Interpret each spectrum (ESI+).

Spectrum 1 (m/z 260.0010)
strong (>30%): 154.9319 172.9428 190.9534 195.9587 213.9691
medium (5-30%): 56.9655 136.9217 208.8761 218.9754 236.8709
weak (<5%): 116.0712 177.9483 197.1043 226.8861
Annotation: Reads as inorganic or metal-containing ion. Elutes at 4.8 min.

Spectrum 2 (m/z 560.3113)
strong (>30%): 104.1073 [C5H14NO+]
medium (5-30%): 71.0736 86.0968 [C5H12N+] 501.2371 560.3095 [C26H52KNO7P+ precursor]
weak (<5%): 60.0815 [C3H10N+]
Annotation: Likely the lipid LPC 18:1 (C26H52NO7P, [M+K]+). Elutes at 6.7 min.

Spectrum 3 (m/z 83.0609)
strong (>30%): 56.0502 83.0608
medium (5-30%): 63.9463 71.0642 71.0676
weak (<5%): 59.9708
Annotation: Losses from the precursor: HCN to 56.0502. Low-mass fragments fit 56.0502 C3H6N+. Formula: undetermined. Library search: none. Elutes at 8.3 min.

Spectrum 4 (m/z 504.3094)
strong (>30%): 62.0607 [C2H8NO+] 363.2888
medium (5-30%): 67.0549 [C5H7+] 69.0705 [C5H9+] 79.0546 [C6H7+] 81.0704 [C6H9+] 91.0547 [C7H7+] 93.0703 [C7H9+] 95.0858 [C7H11+] 98.9846 [H4O4P+] 104.1074 [C5H14NO+] 109.1016 [C8H13+] 332.2938 486.2967
Annotation: Composition C25H47NO7P+; not identified further. Likely class: Glycerophospholipids. Elutes at 6.6 min.

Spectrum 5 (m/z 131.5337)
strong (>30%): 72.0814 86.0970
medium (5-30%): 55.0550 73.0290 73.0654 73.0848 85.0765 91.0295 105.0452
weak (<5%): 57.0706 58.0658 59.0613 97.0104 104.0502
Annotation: Formula: undetermined. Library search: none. Elutes at 10.3 min.

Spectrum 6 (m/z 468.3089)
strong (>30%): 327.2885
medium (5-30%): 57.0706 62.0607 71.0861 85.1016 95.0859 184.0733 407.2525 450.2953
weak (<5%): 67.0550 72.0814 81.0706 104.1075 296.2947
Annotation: Composition C22H47NO7P+; not identified further. Elutes at 6.8 min.

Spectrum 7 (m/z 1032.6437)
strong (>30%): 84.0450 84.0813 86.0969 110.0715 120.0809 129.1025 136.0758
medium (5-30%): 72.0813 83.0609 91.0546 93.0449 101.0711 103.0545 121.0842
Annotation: Low-mass fragments fit 129.1025 C6H13N2O+, 120.0809 C8H10N+, 110.0715 C5H8N3+, 103.0545 C8H7+, 101.0711 C4H9N2O+, 93.0449 C5H5N2+, 91.0546 C7H7+, 86.0969 C5H12N+, 84.0813 C5H10N+, 84.0450 C4H6NO+, 83.0609 C4H7N2+, 72.0813 C4H10N+. Commonly read as 120.0809 (phenylalanine immonium), 110.0715 (histidine immonium), 91.0546 (benzyl or tropylium), though other structures fit. Formula: undetermined. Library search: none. Elutes at 5.0 min.

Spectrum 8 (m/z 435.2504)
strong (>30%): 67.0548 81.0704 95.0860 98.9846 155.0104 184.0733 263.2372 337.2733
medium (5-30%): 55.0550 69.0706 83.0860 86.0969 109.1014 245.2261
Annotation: Low-mass fragments fit 109.1014 C8H13+, 95.0860 C7H11+, 86.0969 C5H12N+, 83.0860 C6H11+, 81.0704 C6H9+, 69.0706 C5H9+, 67.0548 C5H7+, 55.0550 C4H7+. Formula: undetermined. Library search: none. Elutes at 8.8 min.

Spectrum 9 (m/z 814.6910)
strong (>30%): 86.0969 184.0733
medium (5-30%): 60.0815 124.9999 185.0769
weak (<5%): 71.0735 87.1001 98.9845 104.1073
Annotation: Lipid SM 42:2;O2 (C47H93N2O6P, [M+H]+); chains and positions are not fixed. What was isolated is the M+1 isotope of that ion. Elutes at 9.2 min.

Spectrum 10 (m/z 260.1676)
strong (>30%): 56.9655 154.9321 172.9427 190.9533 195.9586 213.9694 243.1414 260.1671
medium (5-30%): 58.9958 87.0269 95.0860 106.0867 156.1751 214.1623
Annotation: Losses from the precursor: NH3 to 243.1414, CH2O2 to 214.1623. Low-mass fragments fit 156.1751 C10H22N+, 106.0867 C4H12NO2+, 95.0860 C7H11+. Formula: undetermined. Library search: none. Elutes at 5.2 min.

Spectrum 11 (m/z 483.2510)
strong (>30%): 98.9845 [H4O4P+] 311.2366 483.2499 [C25H40O7P+ precursor]
medium (5-30%): 81.0704 [C6H9+] 91.0546 [C7H7+] 105.0702 [C8H9+] 131.0856 [C10H11+] 143.0853 [C11H11+] 145.1012 [C11H13+] 159.1173 [C12H15+] 171.1167 [C13H15+] 173.0208 [C3H10O6P+] 293.2262 385.2737 [C25H37O3+ loss of H3PO4]
Annotation: Likely the lipid LPA 22:6 (C25H39O7P, [M+H]+). Elutes at 8.4 min.

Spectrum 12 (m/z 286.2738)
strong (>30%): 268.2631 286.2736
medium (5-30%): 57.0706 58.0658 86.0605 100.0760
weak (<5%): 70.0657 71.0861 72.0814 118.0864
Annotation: Ion C17H36NO2+, likely [M+H]+ of C17H35NO2; structure open. Elutes at 5.6 min.

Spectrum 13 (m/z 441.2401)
strong (>30%): 67.0549 [C5H7+] 81.0705 [C6H9+] 91.0545 [C7H7+] 98.9846 [H4O4P+] 105.0701 [C8H9+] 119.0857 [C9H11+] 155.0105 [C3H8O5P+] 269.2255 287.2367 [C20H31O+] 441.2363 [C23H38O6P+ precursor]
medium (5-30%): 93.0702 [C7H9+] 95.0858 [C7H11+] 131.0856 [C10H11+] 145.1013 [C11H13+]
Annotation: Tentative composition C23H38O6P+. Another ion of the same compound would help confirm this. Elutes at 7.5 min.

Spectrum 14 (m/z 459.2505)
strong (>30%): 91.0547 [C7H7+] 93.0703 [C7H9+] 95.0859 [C7H11+] 98.9846 [H4O4P+] 269.2259 287.2367 [C20H31O+] 361.2736 [C23H37O3+ loss of H3PO4]
medium (5-30%): 79.0547 [C6H7+] 81.0704 [C6H9+] 105.0704 [C8H9+] 119.0859 [C9H11+] 133.1011 [C10H13+] 203.1798 [C15H23+] 459.2459
Annotation: A weak lead: LPA 20:4, C23H39O7P, [M+H]+. Elutes at 8.6 min.

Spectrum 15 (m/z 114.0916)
strong (>30%): 114.0916 [C6H12NO+ precursor]
medium (5-30%): 68.0501 [C4H6N+ loss of C2H6O] 69.0705 [C5H9+ loss of CH3NO] 79.0548 [C6H7+ loss of H2O + NH3] 96.0812 [C6H10N+ loss of H2O]
weak (<5%): 55.0550 [C4H7+ loss of C2H5NO] 67.0549 [C5H7+ loss of CH5NO] 72.0814 [C4H10N+ loss of C2H2O] 86.0605 [C4H8NO+ loss of C2H4] 86.0717 86.0969 [C5H12N+ loss of CO] 91.0010 97.0652 [C6H9O+ loss of NH3] 100.0061
Annotation: Composition C6H12NO+; not identified further. This scan alone may not settle the call. Elutes at 8.8 min.

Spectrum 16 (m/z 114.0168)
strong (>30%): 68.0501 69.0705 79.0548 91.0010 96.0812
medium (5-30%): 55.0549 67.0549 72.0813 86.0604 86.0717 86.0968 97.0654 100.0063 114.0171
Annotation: Formula: undetermined. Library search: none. Elutes at 8.9 min.

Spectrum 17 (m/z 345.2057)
strong (>30%): 142.0056 156.0767 345.2053 [C21H29O4+ precursor]
medium (5-30%): 95.0860 [C7H11+] 97.0652 [C6H9O+] 105.0702 [C8H9+] 121.0651 [C8H9O+] 131.0856 [C10H11+] 154.0610 155.0852 [C12H11+] 173.0964 [C12H13O+] 189.9727 243.0879
weak (<5%): 81.0706 [C6H9+]
Annotation: Ion C21H29O4+, likely [M+H]+ of C21H28O4; structure open. Elutes at 4.9 min.
Chance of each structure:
21-hydroxypregn-4-ene-3,11,20-trione, CC12CCC(=O)C=C1CCC1C2C(=O)CC2(C)C(C(=O)CO)CCC12 as [M+H]+ (0.30)
Hydrocortisone, CC12CCC(=O)C=C1CCC1C2C(O)CC2(C)C1CCC2(O)C(=O)CO as [M+H-H2O]+ (0.10)
21-Deoxycortisone, CC(=O)C1(O)CCC2C3CCC4=CC(=O)CCC4(C)C3C(=O)CC21C as [M+H]+ (0.04)
CC12C(=CC(=O)CC1O)CCC1C2=CCC2(C)C(C(=O)CO)CCC12 as [M+H]+ (0.04)
not listed (0.52)

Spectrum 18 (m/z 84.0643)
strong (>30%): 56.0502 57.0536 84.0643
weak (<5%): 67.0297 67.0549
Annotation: Losses from the precursor: HCN to 57.0536. Formula: undetermined. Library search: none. Elutes at 9.8 min.

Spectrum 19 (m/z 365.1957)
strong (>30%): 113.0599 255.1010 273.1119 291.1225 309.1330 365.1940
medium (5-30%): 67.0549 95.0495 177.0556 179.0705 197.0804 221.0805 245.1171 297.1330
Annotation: Losses from the precursor: C4H8 to 309.1330. Low-mass fragments fit 113.0599 C6H9O2+, 95.0495 C6H7O+, 67.0549 C5H7+. Formula: undetermined. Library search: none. Elutes at 5.6 min.

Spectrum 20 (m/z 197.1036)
strong (>30%): 110.0716 [C5H8N3+ loss of C3H5NO2] 113.0825 [C4H9N4+ loss of C4H4O2] 137.0821 [C6H9N4+ loss of C2H4O2] 151.0978 [C7H11N4+ loss of CH2O2] 155.0927 [C6H11N4O+ loss of C2H2O] 179.0930 [C8H11N4O+ loss of H2O] 197.1032 [C8H13N4O2+ precursor]
medium (5-30%): 59.0611 [C2H7N2+] 69.0453 [C3H5N2+] 70.0658 [C4H8N+] 95.0608 [C5H7N2+] 95.0858 111.0919 [C6H11N2+ loss of C2H2N2O2] 112.0871 [C5H10N3+ loss of C3H3NO2]
Annotation: Tentative composition C8H13N4O2+. Elutes at 9.9 min.

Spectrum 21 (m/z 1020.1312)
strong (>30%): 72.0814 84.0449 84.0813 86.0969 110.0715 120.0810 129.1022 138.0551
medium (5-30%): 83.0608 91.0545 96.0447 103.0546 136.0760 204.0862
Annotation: Low-mass fragments fit 138.0551 C7H8NO2+, 136.0760 C8H10NO+, 120.0810 C8H10N+, 110.0715 C5H8N3+, 103.0546 C8H7+, 96.0447 C5H6NO+, 91.0545 C7H7+, 86.0969 C5H12N+, 84.0813 C5H10N+, 84.0449 C4H6NO+, 83.0608 C4H7N2+, 72.0814 C4H10N+. Commonly read as 136.0760 (tyrosine immonium), 120.0810 (phenylalanine immonium), 110.0715 (histidine immonium), though other structures fit. Formula: undetermined. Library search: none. Elutes at 5.3 min.

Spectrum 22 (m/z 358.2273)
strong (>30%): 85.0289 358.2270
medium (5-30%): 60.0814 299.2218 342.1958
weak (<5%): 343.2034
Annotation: Composition C24H28N3+; not identified further. This scan alone may not settle the call. Elutes at 5.7 min.

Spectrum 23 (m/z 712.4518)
strong (>30%): 86.0969 [C5H12N+] 146.9818 [C2H5NaO4P+] 529.3866 653.3786 [C33H59NaO9P+ loss of C3H9N] 712.4459
medium (5-30%): 57.0705 [C4H9+] 67.0548 [C5H7+] 71.0736 81.0703 [C6H9+] 93.0705 [C7H9+] 95.0859 [C7H11+] 184.0729
weak (<5%): 71.0861 [C5H11+] 104.1068 [C5H14NO+]
Annotation: A weak lead: PC 28:2;O, C36H68NO9P, [M+Na]+. Elutes at 8.1 min.

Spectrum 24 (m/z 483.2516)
strong (>30%): 81.0704 [C6H9+] 98.9846 [H4O4P+] 311.2366 385.2733 [C25H37O3+ loss of H3PO4] 483.2478 [C25H40O7P+ precursor]
medium (5-30%): 67.0549 [C5H7+] 79.0548 [C6H7+] 91.0545 [C7H7+] 105.0704 [C8H9+] 117.0700 [C9H9+] 119.0857 [C9H11+] 131.0856 [C10H11+] 145.1012 [C11H13+] 293.2249 [C15H34O3P+]
Annotation: Likely the lipid LPA 22:6 (C25H39O7P, [M+H]+). Elutes at 7.4 min.

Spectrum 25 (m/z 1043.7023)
strong (>30%): 86.0969 [C5H12N+] 104.1073 [C5H14NO+] 184.0733 [C5H15NO4P+] 522.3552
medium (5-30%): 84.0813 [C5H10N+] 125.0000 [C2H6O4P+] 504.3448 [C26H51NO6P+] 1043.7045 [C52H105N2O14P2+ precursor]
weak (<5%): 84.0449 98.9845 110.0714 120.0809 129.1021 138.0549
Annotation: Composition C52H105N2O14P2+; not identified further. Likely class: Glycerophospholipids. Elutes at 6.8 min.

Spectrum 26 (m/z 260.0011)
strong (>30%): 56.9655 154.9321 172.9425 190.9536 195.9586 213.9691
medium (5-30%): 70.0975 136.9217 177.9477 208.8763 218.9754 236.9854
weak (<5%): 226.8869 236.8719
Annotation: Reads as inorganic or metal-containing ion. Elutes at 5.4 min.

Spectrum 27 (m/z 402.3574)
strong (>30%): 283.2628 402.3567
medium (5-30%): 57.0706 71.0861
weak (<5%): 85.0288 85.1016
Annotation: Composition C23H48NO4+; not identified further. Elutes at 6.5 min.

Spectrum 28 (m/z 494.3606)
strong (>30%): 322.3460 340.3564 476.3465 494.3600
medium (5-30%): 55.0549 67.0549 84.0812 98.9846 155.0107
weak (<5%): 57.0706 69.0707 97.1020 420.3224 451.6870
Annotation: Low-mass fragments fit 84.0812 C5H10N+, 67.0549 C5H7+, 55.0549 C4H7+. Commonly read as 84.0812 (lysine or pipecolate immonium), though other structures fit. Formula: undetermined. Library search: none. Elutes at 7.9 min.

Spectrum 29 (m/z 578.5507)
strong (>30%): 88.0761 [C4H10NO+] 578.5508 [C37H72NO3+ precursor]
medium (5-30%): 57.0707 [C4H9+] 67.0547 [C5H7+] 69.0705 [C5H9+] 70.0658 [C4H8N+] 81.0704 [C6H9+] 95.0860 [C7H11+] 298.3099 307.2637 [C20H35O2+]
weak (<5%): 55.0551 [C4H7+] 71.0863 [C5H11+] 79.0549 [C6H7+] 102.0918 [C5H12NO+]
Annotation: Ion C37H72NO3+, likely [M]+ of C37H72NO3; structure open. Elutes at 8.8 min.
Chance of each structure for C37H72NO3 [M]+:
CCCCCC=CCC=CCCCCCCCC(=O)OCC[N+](C)(CCO)CCCCCCCCCCCCCC (in silico) (0.15)
not listed (0.85)

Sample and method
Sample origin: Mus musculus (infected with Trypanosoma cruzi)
Mass spectrometer: Q Exactive
Study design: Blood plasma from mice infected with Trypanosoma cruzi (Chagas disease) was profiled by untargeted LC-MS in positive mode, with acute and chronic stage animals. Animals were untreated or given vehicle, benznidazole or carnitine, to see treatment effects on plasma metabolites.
Run details: health: acute Chagas disease; material: blood plasma; extract: methanol (100%); treatment: benznidazole; method: polar C18, positive mode, Q Exactive; latitude and longitude as deposited: 35.19 N, 97.44 W
Title: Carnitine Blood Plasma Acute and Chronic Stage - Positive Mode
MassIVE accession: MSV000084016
